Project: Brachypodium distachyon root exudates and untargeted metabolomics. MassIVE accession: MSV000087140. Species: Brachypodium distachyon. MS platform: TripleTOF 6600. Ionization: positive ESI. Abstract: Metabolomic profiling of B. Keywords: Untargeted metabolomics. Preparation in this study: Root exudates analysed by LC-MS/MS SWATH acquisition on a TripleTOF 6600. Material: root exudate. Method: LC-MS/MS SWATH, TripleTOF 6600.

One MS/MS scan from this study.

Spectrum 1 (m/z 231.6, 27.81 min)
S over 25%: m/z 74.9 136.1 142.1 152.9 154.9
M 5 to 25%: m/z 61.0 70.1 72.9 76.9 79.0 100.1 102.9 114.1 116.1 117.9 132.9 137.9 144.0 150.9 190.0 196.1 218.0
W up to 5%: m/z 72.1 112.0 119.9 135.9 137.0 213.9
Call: Likely inorganic or metal-containing ion. A better scan would help confirm this. Estimated probability 0.78.
